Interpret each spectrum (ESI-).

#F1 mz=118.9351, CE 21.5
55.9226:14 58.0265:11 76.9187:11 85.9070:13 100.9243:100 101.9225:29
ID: Likely inorganic or metal-containing ion. This scan alone may not settle the call. The spectrum may be mixed. Eluted at 19.3 min.

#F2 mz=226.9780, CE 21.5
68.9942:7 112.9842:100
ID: Likely inorganic or metal-containing ion. This scan alone may not settle the call. Eluted at 19.1 min.

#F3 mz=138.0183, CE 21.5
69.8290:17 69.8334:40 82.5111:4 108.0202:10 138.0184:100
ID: Likely inorganic or metal-containing ion. This scan alone may not settle the call. Eluted at 19.1 min.

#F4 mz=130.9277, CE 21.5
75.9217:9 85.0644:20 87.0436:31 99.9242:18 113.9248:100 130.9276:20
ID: Likely inorganic or metal-containing ion. The spectrum may be mixed. Eluted at 19.4 min.

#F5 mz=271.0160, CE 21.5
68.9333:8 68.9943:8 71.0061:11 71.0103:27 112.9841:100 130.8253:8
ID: Likely inorganic or metal-containing ion. This scan alone may not settle the call. Eluted at 19.1 min.

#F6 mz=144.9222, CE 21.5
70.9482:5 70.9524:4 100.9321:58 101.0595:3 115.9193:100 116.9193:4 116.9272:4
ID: Likely inorganic or metal-containing ion. Eluted at 19.3 min.

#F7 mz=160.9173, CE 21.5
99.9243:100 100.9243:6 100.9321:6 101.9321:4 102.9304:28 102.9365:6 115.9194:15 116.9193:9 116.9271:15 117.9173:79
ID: Likely inorganic or metal-containing ion. The spectrum may be mixed. Eluted at 19.3 min.

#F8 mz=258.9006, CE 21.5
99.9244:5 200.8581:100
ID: Likely inorganic or metal-containing ion. This scan alone may not settle the call. Eluted at 19.1 min.

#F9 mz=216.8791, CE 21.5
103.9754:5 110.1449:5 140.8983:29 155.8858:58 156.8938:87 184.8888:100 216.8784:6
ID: Likely inorganic or metal-containing ion. Eluted at 19.1 min.

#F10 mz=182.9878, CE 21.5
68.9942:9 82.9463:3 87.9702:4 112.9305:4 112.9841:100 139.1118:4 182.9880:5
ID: Likely inorganic or metal-containing ion. This scan alone may not settle the call. Eluted at 19.3 min.

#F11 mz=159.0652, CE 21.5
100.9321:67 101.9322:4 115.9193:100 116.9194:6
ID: Likely inorganic or metal-containing ion. The spectrum may be mixed. Eluted at 19.3 min.

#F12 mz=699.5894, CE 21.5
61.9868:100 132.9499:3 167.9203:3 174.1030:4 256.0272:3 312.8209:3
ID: Likely inorganic or metal-containing ion. Eluted at 19.3 min.

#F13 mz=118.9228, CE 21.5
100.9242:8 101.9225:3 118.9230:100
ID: Likely inorganic or metal-containing ion. This scan alone may not settle the call. Eluted at 19.1 min.

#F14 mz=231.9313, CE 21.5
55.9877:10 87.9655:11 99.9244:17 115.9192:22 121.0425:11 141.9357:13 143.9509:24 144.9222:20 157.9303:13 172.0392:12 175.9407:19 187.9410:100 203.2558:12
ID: Likely inorganic or metal-containing ion. Eluted at 19.2 min.

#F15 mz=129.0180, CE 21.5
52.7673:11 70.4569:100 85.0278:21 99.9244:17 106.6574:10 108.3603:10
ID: Likely inorganic or metal-containing ion. This scan alone may not settle the call. The spectrum may be mixed. Eluted at 19.3 min.

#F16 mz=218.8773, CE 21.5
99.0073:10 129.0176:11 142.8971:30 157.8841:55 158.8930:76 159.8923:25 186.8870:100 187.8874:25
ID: Likely inorganic or metal-containing ion. Eluted at 19.1 min.

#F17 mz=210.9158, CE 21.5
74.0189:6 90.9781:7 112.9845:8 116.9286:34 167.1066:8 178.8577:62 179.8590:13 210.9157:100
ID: Likely inorganic or metal-containing ion. Eluted at 19.1 min.

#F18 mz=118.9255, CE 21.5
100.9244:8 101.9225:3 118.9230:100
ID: Likely inorganic or metal-containing ion. This scan alone may not settle the call. The spectrum may be mixed. Eluted at 19.3 min.

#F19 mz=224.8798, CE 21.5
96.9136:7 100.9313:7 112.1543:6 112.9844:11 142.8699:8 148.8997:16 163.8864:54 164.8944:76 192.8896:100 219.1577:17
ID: Likely inorganic or metal-containing ion. Eluted at 19.1 min.

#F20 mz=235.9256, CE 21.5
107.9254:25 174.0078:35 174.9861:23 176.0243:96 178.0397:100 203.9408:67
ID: Likely inorganic or metal-containing ion. This scan alone may not settle the call. Eluted at 19.3 min.

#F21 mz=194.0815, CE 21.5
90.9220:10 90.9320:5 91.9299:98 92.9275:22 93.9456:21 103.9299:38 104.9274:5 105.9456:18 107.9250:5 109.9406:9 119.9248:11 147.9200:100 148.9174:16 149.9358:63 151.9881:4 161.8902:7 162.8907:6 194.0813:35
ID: Likely inorganic or metal-containing ion. The spectrum may be mixed. Eluted at 19.4 min.

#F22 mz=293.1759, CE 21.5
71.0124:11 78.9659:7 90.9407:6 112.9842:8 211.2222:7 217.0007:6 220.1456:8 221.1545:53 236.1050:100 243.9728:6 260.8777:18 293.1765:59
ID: C17H25O4-; most likely C17H26O4 as [M-H]-. No structure assigned. This scan alone may not settle the call. Eluted at 19.3 min.
Annotated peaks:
- m/z 221.1545 C14H21O2- loss of C3H4O2
- m/z 236.1050 C13H16O4-•
- m/z 293.1765 C17H25O4- precursor

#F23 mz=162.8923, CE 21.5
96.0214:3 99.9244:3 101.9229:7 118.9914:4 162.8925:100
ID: Likely inorganic or metal-containing ion. This scan alone may not settle the call. Eluted at 19.1 min.

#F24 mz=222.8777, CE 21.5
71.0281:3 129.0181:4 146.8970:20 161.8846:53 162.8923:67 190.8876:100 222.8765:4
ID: Likely inorganic or metal-containing ion. Eluted at 19.3 min.

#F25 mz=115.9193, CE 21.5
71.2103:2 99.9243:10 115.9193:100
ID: Likely inorganic or metal-containing ion. This scan alone may not settle the call. Eluted at 19.1 min.

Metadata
Source: Solanum lycopersicum
Instrument: Thermo Q Exactive Plus Orbitrap
Preparation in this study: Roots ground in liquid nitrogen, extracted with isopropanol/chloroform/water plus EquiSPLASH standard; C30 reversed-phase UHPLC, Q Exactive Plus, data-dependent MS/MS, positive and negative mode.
Run details: extract: isopropanol/chloroform/methanol lipid extraction; method: C30 reversed phase, negative mode; strain: Moneymaker; material: roots; treatment: hypoxia (48 h waterlogging)
Title: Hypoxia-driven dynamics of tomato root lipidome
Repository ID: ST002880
